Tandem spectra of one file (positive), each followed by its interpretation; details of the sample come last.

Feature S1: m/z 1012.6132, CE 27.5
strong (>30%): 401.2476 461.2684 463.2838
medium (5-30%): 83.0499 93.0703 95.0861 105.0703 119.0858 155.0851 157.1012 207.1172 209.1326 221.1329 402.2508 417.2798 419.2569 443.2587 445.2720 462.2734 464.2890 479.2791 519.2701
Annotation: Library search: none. No confident formula. Low-mass fragments fit 157.1012 C12H13+, 119.0858 C9H11+, 105.0703 C8H9+, 95.0861 C7H11+, 93.0703 C7H9+.

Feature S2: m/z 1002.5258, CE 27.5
strong (>30%): 387.1801 [C22H27O6+] 549.2324
medium (5-30%): 221.1903 [C15H25O+] 295.1332 [C19H19O3+] 303.0858 304.0943 309.1106 313.1070 [C18H17O5+] 317.1028 [C17H17O6+] 318.1101 323.1281 [C20H19O4+] 355.1538 [C21H23O5+] 356.1601
weak (<5%): 81.0708 [C6H9+] 163.1480 [C12H19+] 285.0757 [C16H13O5+] 299.0922 [C17H15O5+] 308.1038 327.1583 331.1177 [C18H19O6+] 388.1834 550.2405
Annotation: Ion formula probably C49H80NO20+.

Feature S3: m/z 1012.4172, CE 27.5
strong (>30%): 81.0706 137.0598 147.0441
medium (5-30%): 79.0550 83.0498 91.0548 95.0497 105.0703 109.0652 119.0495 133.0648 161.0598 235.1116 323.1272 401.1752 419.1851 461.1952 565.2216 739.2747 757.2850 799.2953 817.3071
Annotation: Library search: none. No confident formula. Low-mass fragments fit 109.0652 C7H9O+, 105.0703 C8H9+, 95.0497 C6H7O+, 91.0548 C7H7+.

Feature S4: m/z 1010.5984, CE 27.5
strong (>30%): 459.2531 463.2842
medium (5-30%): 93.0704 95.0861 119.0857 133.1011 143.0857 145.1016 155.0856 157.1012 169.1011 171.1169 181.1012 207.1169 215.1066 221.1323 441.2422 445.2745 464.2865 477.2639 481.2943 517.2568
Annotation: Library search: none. No confident formula. Low-mass fragments fit 171.1169 C13H15+, 169.1011 C13H13+, 157.1012 C12H13+, 155.0856 C12H11+, 145.1016 C11H13+, 143.0857 C11H11+, 133.1011 C10H13+, 119.0857 C9H11+, 95.0861 C7H11+, 93.0704 C7H9+.

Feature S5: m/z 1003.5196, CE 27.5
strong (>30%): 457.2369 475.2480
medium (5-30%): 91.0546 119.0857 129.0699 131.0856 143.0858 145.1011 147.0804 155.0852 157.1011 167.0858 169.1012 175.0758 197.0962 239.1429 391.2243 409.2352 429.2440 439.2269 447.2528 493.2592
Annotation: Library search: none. No confident formula. Low-mass fragments fit 169.1012 C13H13+, 157.1011 C12H13+, 147.0804 C10H11O+, 145.1011 C11H13+, 143.0858 C11H11+, 131.0856 C10H11+, 129.0699 C10H9+, 119.0857 C9H11+, 91.0546 C7H7+.

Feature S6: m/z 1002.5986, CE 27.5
strong (>30%): 79.0550 [C6H7+] 81.0706 [C6H9+] 91.0548 [C7H7+] 93.0704 [C7H9+] 95.0861 [C7H11+] 105.0703 [C8H9+] 107.0860 [C8H11+] 117.0704 [C9H9+] 119.0858 [C9H11+] 131.0858 [C10H11+] 133.1012 [C10H13+] 145.1011 [C11H13+] 147.1168 [C11H15+] 159.1173 [C12H15+] 609.4518 [C39H61O5+]
medium (5-30%): 85.0290 [C4H5O2+] 121.1014 [C9H13+] 129.0702 [C10H9+] 143.0854 [C11H11+] 157.1012 [C12H13+] 184.0737 [C9H12O4+•] 333.2430 [C21H33O3+]
Annotation: Ion formula probably C51H88NO18+.

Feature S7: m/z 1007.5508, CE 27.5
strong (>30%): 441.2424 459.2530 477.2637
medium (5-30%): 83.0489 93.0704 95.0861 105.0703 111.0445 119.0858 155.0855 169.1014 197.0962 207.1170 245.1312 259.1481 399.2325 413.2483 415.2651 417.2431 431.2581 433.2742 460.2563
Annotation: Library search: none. No confident formula. Low-mass fragments fit 169.1014 C13H13+, 155.0855 C12H11+, 119.0858 C9H11+, 111.0445 C6H7O2+, 105.0703 C8H9+, 95.0861 C7H11+, 93.0704 C7H9+, 83.0489 C5H7O+.

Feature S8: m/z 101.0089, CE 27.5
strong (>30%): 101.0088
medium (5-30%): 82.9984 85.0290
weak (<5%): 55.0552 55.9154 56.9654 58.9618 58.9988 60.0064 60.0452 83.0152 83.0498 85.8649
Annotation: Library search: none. No confident formula. Losses from the precursor: H2O to 82.9984, C2H2O to 58.9988, C3H6 to 58.9618.

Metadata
Study organism: Schisandra chinensis
MS platform: Q Exactive
Dataset: Reference metabolome of Schisandra chinensis, several tissues, redundant spectra removed
